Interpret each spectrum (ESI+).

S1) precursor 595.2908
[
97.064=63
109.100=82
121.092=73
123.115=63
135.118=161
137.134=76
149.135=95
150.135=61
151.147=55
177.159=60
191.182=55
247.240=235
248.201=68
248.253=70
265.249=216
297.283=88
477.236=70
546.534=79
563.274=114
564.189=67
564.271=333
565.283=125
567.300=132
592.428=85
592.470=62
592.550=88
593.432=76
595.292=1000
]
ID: Mass differences fit CH2O to 565.283. Observed at 509 s.

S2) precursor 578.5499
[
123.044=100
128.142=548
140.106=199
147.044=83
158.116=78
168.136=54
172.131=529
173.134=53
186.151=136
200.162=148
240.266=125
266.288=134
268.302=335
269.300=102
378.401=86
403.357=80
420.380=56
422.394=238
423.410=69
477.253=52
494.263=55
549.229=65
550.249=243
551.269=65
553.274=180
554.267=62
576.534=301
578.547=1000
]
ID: Fragments with one fitting formula: 128.142 C8H18N+. Observed at 468 s.

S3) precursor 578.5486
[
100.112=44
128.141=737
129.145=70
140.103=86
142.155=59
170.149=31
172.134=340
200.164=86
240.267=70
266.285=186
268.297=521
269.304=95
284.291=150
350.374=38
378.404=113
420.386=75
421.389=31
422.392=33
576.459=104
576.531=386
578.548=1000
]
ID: Fragments with one fitting formula: 172.134 C9H18NO2+, 100.112 C6H14N+. Observed at 460 s.

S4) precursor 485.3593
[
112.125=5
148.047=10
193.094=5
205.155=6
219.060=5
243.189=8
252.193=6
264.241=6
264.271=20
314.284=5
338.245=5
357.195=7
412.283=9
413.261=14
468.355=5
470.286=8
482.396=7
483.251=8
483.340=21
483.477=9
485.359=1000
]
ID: Best ion formula, uncertain: C31H49O4+. This scan alone may not settle the call. Observed at 505 s.

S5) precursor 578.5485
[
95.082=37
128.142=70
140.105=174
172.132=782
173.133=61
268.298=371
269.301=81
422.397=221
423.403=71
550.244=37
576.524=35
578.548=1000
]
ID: Candidate ion formulas, none certain: C37H72NO3+ (68% of fragment height). The first would be C37H71NO3 as [M+H]+. If C37H72NO3+: fragments: 422.397 C27H52NO2+, 268.298 C18H38N+, 172.132 C9H18NO2+, 140.105 C8H14NO+, 128.142 C8H18N+. Observed at 471 s.

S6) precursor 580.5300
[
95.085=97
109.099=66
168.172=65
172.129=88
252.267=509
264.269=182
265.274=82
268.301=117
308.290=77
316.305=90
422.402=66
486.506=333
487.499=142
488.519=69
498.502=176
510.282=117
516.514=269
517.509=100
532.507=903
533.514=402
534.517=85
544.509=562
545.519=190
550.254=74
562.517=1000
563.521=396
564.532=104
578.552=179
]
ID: Probably Cer 36:2;O3, C36H69NO4, as [M+H]+. Observed at 497 s.
Peak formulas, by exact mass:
562.517 = C36H68NO3+ loss of H2O
544.509 = C36H66NO2+ loss of 2 H2O
532.507 = C35H66NO2+ loss of CH4O2
516.514 = C35H66NO+ loss of CH2O2 + H2O
498.502 = C35H64N+ loss of CH6O4
488.519 = C34H66N+ loss of C2H4O4
268.301 = C18H38N+
264.269 = C18H34N+
252.267 = C17H34N+
109.099 = C8H13+
95.085 = C7H11+

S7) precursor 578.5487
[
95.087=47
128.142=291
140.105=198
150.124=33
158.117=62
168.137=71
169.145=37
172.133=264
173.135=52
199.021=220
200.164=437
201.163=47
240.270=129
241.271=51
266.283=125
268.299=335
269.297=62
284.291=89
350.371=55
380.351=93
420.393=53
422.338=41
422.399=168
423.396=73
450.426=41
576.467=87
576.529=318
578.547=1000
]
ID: Fragments with one fitting formula: 128.142 C8H18N+. Candidate ion formulas, none certain: C37H72NO3+ (66% of fragment height). Observed at 464 s.

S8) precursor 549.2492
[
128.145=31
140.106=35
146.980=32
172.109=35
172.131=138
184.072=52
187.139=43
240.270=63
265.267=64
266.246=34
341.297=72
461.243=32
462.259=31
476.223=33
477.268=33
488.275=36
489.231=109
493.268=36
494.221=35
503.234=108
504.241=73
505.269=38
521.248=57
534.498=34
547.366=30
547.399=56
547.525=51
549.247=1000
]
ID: Mass differences fit C2H4O2 to 489.231. Observed at 474 s.

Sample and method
Source given for the study: animalia
Instrument: maXis
Preparation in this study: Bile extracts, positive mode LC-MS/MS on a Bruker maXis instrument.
Method: positive mode LC-MS/MS, maXis
Material: bile
Data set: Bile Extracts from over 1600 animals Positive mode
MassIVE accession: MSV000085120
